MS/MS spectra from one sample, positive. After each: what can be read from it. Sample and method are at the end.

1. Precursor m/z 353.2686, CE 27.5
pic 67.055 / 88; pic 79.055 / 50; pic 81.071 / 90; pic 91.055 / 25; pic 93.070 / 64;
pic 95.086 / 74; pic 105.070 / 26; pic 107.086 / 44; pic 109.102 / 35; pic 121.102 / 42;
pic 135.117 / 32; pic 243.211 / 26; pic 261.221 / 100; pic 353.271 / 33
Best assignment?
Tentatively the lipid MG 18:3 (C21H36O4, [M+H]+). Estimated probability 0.57.
Peaks:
  m/z 353.271 C21H37O4+ precursor
  m/z 261.221 C18H29O+ (loss of C3H8O3)
  m/z 243.211 C18H27+ (loss of C3H10O4)
  m/z 135.117 C10H15+
  m/z 121.102 C9H13+
  m/z 109.102 C8H13+
  m/z 107.086 C8H11+
  m/z 105.070 C8H9+
  m/z 95.086 C7H11+
  m/z 93.070 C7H9+
  m/z 91.055 C7H7+
  m/z 81.071 C6H9+
  m/z 79.055 C6H7+
  m/z 67.055 C5H7+

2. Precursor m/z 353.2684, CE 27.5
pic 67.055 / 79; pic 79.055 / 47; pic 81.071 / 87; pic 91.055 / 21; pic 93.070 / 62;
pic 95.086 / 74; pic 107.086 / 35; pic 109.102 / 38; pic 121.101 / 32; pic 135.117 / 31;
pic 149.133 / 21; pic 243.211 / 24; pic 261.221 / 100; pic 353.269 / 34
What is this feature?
Tentatively the lipid MG 18:3 (C21H36O4, [M+H]+). Estimated probability 0.57.
Peaks:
  m/z 353.269 C21H37O4+ precursor
  m/z 261.221 C18H29O+ (loss of C3H8O3)
  m/z 243.211 C18H27+ (loss of C3H10O4)
  m/z 149.133 C11H17+
  m/z 135.117 C10H15+
  m/z 121.101 C9H13+
  m/z 109.102 C8H13+
  m/z 107.086 C8H11+
  m/z 95.086 C7H11+
  m/z 93.070 C7H9+
  m/z 91.055 C7H7+
  m/z 81.071 C6H9+
  m/z 79.055 C6H7+
  m/z 67.055 C5H7+

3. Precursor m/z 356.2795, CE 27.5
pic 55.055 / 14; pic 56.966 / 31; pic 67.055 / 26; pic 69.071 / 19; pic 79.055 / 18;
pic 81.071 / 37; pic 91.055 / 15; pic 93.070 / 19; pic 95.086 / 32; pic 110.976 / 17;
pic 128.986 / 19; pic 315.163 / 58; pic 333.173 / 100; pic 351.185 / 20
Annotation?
C20H38NO4+; most likely C20H34O4 as [M+NH4]+. No structure assigned.

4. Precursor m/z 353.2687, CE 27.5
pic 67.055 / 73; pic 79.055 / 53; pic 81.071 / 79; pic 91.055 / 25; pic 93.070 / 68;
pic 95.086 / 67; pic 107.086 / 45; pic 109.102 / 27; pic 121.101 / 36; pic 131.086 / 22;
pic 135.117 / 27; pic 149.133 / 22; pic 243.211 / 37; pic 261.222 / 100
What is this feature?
Tentatively the lipid MG 18:3 (C21H36O4, [M+H]+). Estimated probability 0.57.
Peaks:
  m/z 261.222 C18H29O+ (loss of C3H8O3)
  m/z 243.211 C18H27+ (loss of C3H10O4)
  m/z 149.133 C11H17+
  m/z 135.117 C10H15+
  m/z 131.086 C10H11+
  m/z 121.101 C9H13+
  m/z 109.102 C8H13+
  m/z 107.086 C8H11+
  m/z 95.086 C7H11+
  m/z 93.070 C7H9+
  m/z 91.055 C7H7+
  m/z 81.071 C6H9+
  m/z 79.055 C6H7+
  m/z 67.055 C5H7+

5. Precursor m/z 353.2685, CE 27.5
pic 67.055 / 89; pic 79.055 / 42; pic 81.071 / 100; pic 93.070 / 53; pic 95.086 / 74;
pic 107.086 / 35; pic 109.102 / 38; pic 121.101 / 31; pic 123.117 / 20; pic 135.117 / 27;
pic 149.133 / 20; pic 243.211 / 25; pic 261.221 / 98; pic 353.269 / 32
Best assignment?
Tentatively the lipid MG 18:3 (C21H36O4, [M+H]+). Estimated probability 0.57.
Peaks:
  m/z 353.269 C21H37O4+ precursor
  m/z 261.221 C18H29O+ (loss of C3H8O3)
  m/z 243.211 C18H27+ (loss of C3H10O4)
  m/z 149.133 C11H17+
  m/z 135.117 C10H15+
  m/z 123.117 C9H15+
  m/z 121.101 C9H13+
  m/z 109.102 C8H13+
  m/z 107.086 C8H11+
  m/z 95.086 C7H11+
  m/z 93.070 C7H9+
  m/z 81.071 C6H9+
  m/z 79.055 C6H7+
  m/z 67.055 C5H7+

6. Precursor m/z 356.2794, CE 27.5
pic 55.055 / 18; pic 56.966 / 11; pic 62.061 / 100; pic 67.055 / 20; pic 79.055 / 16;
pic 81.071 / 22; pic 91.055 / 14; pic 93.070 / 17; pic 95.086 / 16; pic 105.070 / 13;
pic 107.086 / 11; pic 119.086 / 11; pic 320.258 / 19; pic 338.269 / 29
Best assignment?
C20H38NO4+; most likely C20H37NO4 as [M+H]+. No structure assigned. Estimated probability 0.79.
Peaks:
  m/z 338.269 C20H36NO3+ (loss of H2O)
  m/z 119.086 C9H11+
  m/z 107.086 C8H11+
  m/z 105.070 C8H9+
  m/z 95.086 C7H11+
  m/z 93.070 C7H9+
  m/z 91.055 C7H7+
  m/z 81.071 C6H9+
  m/z 79.055 C6H7+
  m/z 67.055 C5H7+
  m/z 62.061 C2H8NO+
  m/z 55.055 C4H7+

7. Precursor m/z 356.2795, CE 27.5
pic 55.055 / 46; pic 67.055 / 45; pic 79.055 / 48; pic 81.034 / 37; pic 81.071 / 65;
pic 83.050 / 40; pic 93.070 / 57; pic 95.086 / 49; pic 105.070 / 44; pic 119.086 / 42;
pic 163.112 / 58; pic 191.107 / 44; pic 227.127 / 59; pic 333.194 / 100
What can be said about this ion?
Tentative composition C20H38NO4+. Estimated probability 0.86.
Peaks:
  m/z 191.107 C12H15O2+ (loss of C8H23NO2)
  m/z 163.112 C11H15O+ (loss of C9H23NO3)
  m/z 119.086 C9H11+
  m/z 105.070 C8H9+
  m/z 95.086 C7H11+
  m/z 93.070 C7H9+
  m/z 83.050 C5H7O+
  m/z 81.071 C6H9+
  m/z 81.034 C5H5O+
  m/z 79.055 C6H7+
  m/z 67.055 C5H7+
  m/z 55.055 C4H7+

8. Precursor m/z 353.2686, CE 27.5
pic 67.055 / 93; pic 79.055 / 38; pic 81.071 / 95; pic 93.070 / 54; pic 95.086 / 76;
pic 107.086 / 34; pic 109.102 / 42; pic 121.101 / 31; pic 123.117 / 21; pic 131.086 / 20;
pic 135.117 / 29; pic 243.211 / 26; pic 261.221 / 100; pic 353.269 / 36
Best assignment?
Tentatively the lipid MG 18:3 (C21H36O4, [M+H]+). Estimated probability 0.57.
Peaks:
  m/z 353.269 C21H37O4+ precursor
  m/z 261.221 C18H29O+ (loss of C3H8O3)
  m/z 243.211 C18H27+ (loss of C3H10O4)
  m/z 135.117 C10H15+
  m/z 131.086 C10H11+
  m/z 123.117 C9H15+
  m/z 121.101 C9H13+
  m/z 109.102 C8H13+
  m/z 107.086 C8H11+
  m/z 95.086 C7H11+
  m/z 93.070 C7H9+
  m/z 81.071 C6H9+
  m/z 79.055 C6H7+
  m/z 67.055 C5H7+

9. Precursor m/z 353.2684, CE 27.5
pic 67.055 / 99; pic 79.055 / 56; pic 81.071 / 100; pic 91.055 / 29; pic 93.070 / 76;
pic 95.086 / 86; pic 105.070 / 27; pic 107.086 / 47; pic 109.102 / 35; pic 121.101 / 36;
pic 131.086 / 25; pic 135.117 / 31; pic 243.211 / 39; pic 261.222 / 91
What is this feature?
Tentatively the lipid MG 18:3 (C21H36O4, [M+H]+). Estimated probability 0.57.
Peaks:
  m/z 261.222 C18H29O+ (loss of C3H8O3)
  m/z 243.211 C18H27+ (loss of C3H10O4)
  m/z 135.117 C10H15+
  m/z 131.086 C10H11+
  m/z 121.101 C9H13+
  m/z 109.102 C8H13+
  m/z 107.086 C8H11+
  m/z 105.070 C8H9+
  m/z 95.086 C7H11+
  m/z 93.070 C7H9+
  m/z 91.055 C7H7+
  m/z 81.071 C6H9+
  m/z 79.055 C6H7+
  m/z 67.055 C5H7+

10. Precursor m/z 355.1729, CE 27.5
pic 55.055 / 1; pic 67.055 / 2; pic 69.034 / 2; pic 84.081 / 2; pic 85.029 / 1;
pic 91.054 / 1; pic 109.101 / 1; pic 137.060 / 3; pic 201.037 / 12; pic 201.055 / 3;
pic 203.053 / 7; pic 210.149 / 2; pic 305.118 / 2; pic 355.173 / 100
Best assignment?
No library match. No confident formula. Fragments with one fitting formula: 137.060 C8H9O2+, 109.101 C8H13+, 91.054 C7H7+, 85.029 C4H5O2+, 84.081 C5H10N+, 69.034 C4H5O+, 67.055 C5H7+. Commonly read as 84.081 (lysine or pipecolate immonium), though other structures fit.

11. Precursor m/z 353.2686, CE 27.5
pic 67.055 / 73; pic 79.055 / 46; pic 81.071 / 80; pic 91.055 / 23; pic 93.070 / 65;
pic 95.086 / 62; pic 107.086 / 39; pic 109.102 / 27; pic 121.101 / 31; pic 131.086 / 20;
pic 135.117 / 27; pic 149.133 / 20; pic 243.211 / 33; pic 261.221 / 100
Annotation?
Tentatively the lipid MG 18:3 (C21H36O4, [M+H]+). Estimated probability 0.57.
Peaks:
  m/z 261.221 C18H29O+ (loss of C3H8O3)
  m/z 243.211 C18H27+ (loss of C3H10O4)
  m/z 149.133 C11H17+
  m/z 135.117 C10H15+
  m/z 131.086 C10H11+
  m/z 121.101 C9H13+
  m/z 109.102 C8H13+
  m/z 107.086 C8H11+
  m/z 95.086 C7H11+
  m/z 93.070 C7H9+
  m/z 91.055 C7H7+
  m/z 81.071 C6H9+
  m/z 79.055 C6H7+
  m/z 67.055 C5H7+

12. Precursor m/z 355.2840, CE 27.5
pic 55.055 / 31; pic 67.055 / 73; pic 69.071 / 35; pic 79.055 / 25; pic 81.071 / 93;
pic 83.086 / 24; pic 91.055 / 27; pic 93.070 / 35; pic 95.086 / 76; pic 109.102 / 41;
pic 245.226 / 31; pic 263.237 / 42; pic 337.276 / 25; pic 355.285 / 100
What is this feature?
C21H39O4+; most likely C21H38O4 as [M+H]+. No structure assigned. Estimated probability 0.95.
Peaks:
  m/z 355.285 C21H39O4+ precursor
  m/z 263.237 C18H31O+ (loss of C3H8O3)
  m/z 245.226 C18H29+ (loss of C3H10O4)
  m/z 109.102 C8H13+
  m/z 95.086 C7H11+
  m/z 93.070 C7H9+
  m/z 91.055 C7H7+
  m/z 83.086 C6H11+
  m/z 81.071 C6H9+
  m/z 79.055 C6H7+
  m/z 69.071 C5H9+
  m/z 67.055 C5H7+
  m/z 55.055 C4H7+

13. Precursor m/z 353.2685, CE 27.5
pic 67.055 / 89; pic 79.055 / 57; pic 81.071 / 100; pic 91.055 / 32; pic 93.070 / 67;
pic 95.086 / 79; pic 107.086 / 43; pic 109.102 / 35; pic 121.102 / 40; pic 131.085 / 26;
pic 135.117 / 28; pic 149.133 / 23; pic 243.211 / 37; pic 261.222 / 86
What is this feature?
Tentatively the lipid MG 18:3 (C21H36O4, [M+H]+). Estimated probability 0.57.
Peaks:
  m/z 261.222 C18H29O+ (loss of C3H8O3)
  m/z 243.211 C18H27+ (loss of C3H10O4)
  m/z 149.133 C11H17+
  m/z 135.117 C10H15+
  m/z 131.085 C10H11+
  m/z 121.102 C9H13+
  m/z 109.102 C8H13+
  m/z 107.086 C8H11+
  m/z 95.086 C7H11+
  m/z 93.070 C7H9+
  m/z 91.055 C7H7+
  m/z 81.071 C6H9+
  m/z 79.055 C6H7+
  m/z 67.055 C5H7+

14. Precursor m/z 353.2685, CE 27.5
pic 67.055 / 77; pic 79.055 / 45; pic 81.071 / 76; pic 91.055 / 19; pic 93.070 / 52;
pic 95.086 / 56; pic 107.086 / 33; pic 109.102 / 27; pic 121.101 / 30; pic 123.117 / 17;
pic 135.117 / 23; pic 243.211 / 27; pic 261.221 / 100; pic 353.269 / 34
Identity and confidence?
Tentatively the lipid MG 18:3 (C21H36O4, [M+H]+). Estimated probability 0.57.
Peaks:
  m/z 353.269 C21H37O4+ precursor
  m/z 261.221 C18H29O+ (loss of C3H8O3)
  m/z 243.211 C18H27+ (loss of C3H10O4)
  m/z 135.117 C10H15+
  m/z 123.117 C9H15+
  m/z 121.101 C9H13+
  m/z 109.102 C8H13+
  m/z 107.086 C8H11+
  m/z 95.086 C7H11+
  m/z 93.070 C7H9+
  m/z 91.055 C7H7+
  m/z 81.071 C6H9+
  m/z 79.055 C6H7+
  m/z 67.055 C5H7+

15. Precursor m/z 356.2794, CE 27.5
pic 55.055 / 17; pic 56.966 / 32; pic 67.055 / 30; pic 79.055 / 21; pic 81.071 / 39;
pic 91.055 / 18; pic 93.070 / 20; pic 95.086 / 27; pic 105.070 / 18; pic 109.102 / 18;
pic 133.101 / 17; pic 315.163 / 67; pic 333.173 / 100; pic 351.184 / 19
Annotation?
C20H38NO4+; most likely C20H34O4 as [M+NH4]+. No structure assigned. Estimated probability 0.98.
Peaks:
  m/z 133.101 C10H13+
  m/z 109.102 C8H13+
  m/z 105.070 C8H9+
  m/z 95.086 C7H11+
  m/z 93.070 C7H9+
  m/z 91.055 C7H7+
  m/z 81.071 C6H9+
  m/z 79.055 C6H7+
  m/z 67.055 C5H7+
  m/z 55.055 C4H7+

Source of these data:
Source given for the study: Boehmeria nivea
Mass spectrometer: Q Exactive
Title: Reference metabolome of Boehmeria nivea, several tissues, redundant spectra removed
